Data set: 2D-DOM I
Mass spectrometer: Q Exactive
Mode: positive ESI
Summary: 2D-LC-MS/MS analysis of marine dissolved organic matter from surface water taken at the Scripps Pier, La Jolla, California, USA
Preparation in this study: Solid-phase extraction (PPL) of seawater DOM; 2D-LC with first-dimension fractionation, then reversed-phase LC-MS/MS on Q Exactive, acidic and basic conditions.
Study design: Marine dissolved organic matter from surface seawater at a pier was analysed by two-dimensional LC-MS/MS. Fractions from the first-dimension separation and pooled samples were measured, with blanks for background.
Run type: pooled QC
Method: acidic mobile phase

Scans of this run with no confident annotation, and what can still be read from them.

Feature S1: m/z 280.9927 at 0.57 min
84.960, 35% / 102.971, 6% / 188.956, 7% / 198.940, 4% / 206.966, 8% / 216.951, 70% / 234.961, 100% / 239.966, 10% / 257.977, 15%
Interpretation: Likely inorganic or metal-containing ion. Estimated probability 0.80.

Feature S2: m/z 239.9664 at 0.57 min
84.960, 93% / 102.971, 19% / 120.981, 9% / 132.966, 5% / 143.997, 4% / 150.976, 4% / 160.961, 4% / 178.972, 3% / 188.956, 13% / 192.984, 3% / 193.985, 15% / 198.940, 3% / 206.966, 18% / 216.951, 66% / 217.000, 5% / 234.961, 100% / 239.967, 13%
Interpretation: Likely inorganic or metal-containing ion. Estimated probability 0.80.

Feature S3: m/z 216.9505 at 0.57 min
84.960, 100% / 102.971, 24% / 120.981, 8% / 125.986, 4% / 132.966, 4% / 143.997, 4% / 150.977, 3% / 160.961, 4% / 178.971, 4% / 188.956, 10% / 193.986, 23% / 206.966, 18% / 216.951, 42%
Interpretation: Likely inorganic or metal-containing ion. Estimated probability 0.80.

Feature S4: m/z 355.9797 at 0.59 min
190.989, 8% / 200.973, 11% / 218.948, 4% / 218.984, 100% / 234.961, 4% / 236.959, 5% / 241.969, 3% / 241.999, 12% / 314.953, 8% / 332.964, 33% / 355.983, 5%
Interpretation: Likely inorganic or metal-containing ion. Estimated probability 0.80.

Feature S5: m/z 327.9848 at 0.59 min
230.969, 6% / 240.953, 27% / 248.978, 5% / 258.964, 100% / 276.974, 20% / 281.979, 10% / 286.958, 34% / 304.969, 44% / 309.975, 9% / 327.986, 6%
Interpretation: Likely inorganic or metal-containing ion. Estimated probability 0.80.

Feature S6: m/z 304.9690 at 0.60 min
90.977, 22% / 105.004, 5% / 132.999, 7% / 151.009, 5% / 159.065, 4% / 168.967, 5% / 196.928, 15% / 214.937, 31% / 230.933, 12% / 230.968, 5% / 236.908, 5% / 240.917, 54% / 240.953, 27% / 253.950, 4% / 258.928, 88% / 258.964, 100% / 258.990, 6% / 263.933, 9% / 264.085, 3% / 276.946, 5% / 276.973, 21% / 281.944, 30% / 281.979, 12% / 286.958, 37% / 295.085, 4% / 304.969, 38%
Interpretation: Likely inorganic or metal-containing ion. Estimated probability 0.80.

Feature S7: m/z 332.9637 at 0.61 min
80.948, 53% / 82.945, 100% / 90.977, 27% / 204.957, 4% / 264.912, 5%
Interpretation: Likely inorganic or metal-containing ion. Estimated probability 0.80.

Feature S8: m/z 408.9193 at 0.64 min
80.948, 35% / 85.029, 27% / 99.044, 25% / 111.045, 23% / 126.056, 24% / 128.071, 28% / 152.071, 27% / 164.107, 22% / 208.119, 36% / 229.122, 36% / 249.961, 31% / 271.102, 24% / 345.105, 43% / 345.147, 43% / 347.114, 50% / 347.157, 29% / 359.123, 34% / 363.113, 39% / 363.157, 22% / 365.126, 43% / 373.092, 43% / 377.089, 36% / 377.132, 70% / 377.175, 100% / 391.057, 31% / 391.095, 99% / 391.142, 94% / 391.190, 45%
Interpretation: Likely inorganic or metal-containing ion. A better scan would help confirm this. Estimated probability 0.78.

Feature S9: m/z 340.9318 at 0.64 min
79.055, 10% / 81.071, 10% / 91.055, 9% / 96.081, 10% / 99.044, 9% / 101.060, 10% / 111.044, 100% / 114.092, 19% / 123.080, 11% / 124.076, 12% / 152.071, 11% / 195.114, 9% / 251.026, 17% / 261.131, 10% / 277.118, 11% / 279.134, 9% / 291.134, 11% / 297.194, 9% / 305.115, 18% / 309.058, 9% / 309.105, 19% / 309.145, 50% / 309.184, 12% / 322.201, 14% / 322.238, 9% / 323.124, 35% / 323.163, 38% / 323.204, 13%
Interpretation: Likely inorganic or metal-containing ion. A better scan would help confirm this. Estimated probability 0.78.

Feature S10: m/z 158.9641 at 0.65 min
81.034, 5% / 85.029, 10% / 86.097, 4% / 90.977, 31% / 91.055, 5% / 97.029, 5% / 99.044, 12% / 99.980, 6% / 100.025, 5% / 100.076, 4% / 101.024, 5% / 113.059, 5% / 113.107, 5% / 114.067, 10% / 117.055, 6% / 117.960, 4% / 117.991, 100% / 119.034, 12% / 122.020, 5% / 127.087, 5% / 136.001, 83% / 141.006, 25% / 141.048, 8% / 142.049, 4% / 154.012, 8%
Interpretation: Formula: undetermined. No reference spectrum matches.

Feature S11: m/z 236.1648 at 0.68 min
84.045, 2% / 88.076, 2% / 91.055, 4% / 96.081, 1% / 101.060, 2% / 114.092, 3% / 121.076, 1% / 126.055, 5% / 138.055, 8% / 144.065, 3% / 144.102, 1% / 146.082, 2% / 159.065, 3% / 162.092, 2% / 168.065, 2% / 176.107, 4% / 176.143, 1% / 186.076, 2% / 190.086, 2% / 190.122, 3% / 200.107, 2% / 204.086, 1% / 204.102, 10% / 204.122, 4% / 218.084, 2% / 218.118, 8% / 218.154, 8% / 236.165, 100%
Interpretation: Ion formula probably C14H22NO2+. Estimated probability 0.67.
Peaks:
- 84.045: C4H6NO+
- 88.076: C4H10NO+
- 91.055: C7H7+
- 96.081: C6H10N+
- 101.060: C5H9O2+
- 114.092: C6H12NO+
- 126.055: C6H8NO2+
- 138.055: C7H8NO2+
- 144.102: C7H14NO2+
- 162.092: C10H12NO+
- 176.107: C11H14NO+
- 176.143: C12H18N+
- 190.122: C12H16NO+
- 218.154: C14H20NO+
- 236.165: precursor

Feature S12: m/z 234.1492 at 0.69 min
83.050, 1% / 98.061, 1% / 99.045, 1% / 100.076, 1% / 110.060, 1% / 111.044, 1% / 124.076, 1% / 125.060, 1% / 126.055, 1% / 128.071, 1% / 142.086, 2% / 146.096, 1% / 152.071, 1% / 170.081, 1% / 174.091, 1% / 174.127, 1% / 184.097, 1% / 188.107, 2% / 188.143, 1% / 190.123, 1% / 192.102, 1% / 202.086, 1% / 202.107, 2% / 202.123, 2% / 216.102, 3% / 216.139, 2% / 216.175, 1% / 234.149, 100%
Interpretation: Ion formula C14H20NO2+; adduct and structure open. Estimated probability 0.97.
Peaks:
- 83.050: C5H7O+
- 98.061: C5H8NO+
- 99.045: C5H7O2+
- 100.076: C5H10NO+
- 110.060: C6H8NO+
- 111.044: C6H7O2+
- 124.076: C7H10NO+
- 125.060: C7H9O2+
- 126.055: C6H8NO2+
- 128.071: C6H10NO2+
- 142.086: C7H12NO2+
- 146.096: C10H12N+
- 152.071: C8H10NO2+
- 174.091: C11H12NO+
- 174.127: C12H16N+
- 188.107: C12H14NO+
- 188.143: C13H18N+
- 190.123: C12H16NO+
- 192.102: C11H14NO2+
- 202.123: C13H16NO+
- 216.139: C14H18NO+
- 234.149: precursor

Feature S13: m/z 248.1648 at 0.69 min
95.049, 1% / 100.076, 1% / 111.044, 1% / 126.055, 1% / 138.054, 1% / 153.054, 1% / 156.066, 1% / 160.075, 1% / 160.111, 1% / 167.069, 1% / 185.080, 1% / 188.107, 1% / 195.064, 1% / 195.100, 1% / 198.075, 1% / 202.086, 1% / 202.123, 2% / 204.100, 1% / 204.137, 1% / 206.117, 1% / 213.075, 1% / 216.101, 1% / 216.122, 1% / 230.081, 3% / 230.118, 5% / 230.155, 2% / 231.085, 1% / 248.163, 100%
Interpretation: Precursor loses H2O to 230.155, C2H6O to 202.123. By mass alone: 111.044 C6H7O2+, 100.076 C5H10NO+, 95.049 C6H7O+. Formula: undetermined. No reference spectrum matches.

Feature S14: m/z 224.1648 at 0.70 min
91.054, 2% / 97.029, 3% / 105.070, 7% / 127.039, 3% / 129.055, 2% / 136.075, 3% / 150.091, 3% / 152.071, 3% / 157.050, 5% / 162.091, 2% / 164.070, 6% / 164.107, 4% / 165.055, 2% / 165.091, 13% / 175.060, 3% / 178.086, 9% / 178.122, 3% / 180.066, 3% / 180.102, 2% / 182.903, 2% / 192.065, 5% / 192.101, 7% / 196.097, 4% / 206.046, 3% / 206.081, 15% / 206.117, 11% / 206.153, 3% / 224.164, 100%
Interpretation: Ion formula C13H22NO2+; adduct and structure open. A better scan would help confirm this.

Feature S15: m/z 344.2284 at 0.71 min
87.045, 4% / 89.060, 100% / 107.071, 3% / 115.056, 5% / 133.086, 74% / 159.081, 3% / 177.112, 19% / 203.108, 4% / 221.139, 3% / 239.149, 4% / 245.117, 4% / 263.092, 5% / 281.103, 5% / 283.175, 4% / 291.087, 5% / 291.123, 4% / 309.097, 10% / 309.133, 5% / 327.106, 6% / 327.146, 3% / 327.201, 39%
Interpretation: [M+NH4]+ of C14H30O8; probably heptaethylene glycol, OCCOCCOCCOCCOCCOCCOCCO or a near isomer. Estimated probability 0.90.
Ranked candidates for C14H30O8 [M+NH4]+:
- 15% heptaethylene glycol, OCCOCCOCCOCCOCCOCCOCCO
- 85% something else
Peaks:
- 89.060: C4H9O2+
- 133.086: C6H13O3+
- 177.112: C8H17O4+
- 327.201: C14H31O8+

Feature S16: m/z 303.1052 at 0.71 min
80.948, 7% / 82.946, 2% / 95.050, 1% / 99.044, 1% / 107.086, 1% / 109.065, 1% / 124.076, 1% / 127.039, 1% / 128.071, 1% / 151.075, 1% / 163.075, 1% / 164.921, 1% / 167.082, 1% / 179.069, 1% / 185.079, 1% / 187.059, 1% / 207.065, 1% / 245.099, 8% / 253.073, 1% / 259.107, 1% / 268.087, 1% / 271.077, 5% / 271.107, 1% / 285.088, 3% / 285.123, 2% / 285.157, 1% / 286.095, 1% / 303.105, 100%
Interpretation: By mass alone: 167.082 C8H11N2O2+, 128.071 C6H10NO2+, 127.039 C6H7O3+, 124.076 C7H10NO+, 109.065 C7H9O+, 99.044 C5H7O2+, 95.050 C6H7O+. Formula: undetermined. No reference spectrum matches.

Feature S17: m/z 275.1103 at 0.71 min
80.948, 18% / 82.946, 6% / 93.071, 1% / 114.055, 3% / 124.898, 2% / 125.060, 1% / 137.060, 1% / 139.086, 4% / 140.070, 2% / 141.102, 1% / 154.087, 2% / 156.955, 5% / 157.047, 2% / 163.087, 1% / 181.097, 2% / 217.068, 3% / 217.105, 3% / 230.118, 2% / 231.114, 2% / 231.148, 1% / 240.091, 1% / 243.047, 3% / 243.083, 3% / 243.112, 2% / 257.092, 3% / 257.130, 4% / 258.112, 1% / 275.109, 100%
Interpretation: By mass alone: 154.087 C8H12NO2+, 141.102 C7H13N2O+, 139.086 C7H11N2O+, 125.060 C7H9O2+, 114.055 C5H8NO2+, 93.071 C7H9+. Formula: undetermined. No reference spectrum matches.

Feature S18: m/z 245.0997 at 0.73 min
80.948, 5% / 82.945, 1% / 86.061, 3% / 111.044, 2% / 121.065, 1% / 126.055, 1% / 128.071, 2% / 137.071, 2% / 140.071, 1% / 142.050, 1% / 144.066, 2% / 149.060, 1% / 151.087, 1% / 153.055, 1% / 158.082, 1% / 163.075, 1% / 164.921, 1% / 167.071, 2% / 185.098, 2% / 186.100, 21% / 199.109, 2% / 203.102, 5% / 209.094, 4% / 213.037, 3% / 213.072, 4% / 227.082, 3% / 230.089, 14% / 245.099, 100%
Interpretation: Ion formula probably C9H18NaO6+. The call may need more than this one scan.

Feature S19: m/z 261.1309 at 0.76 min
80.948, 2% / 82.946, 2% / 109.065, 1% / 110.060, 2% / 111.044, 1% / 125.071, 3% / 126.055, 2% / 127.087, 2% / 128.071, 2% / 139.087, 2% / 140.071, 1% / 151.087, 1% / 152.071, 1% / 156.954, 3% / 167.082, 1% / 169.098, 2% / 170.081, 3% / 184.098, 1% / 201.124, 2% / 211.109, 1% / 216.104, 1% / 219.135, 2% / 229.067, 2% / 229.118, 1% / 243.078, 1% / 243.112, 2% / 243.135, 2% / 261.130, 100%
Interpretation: Ion formula probably C10H22NaO6+. A better scan would help confirm this.
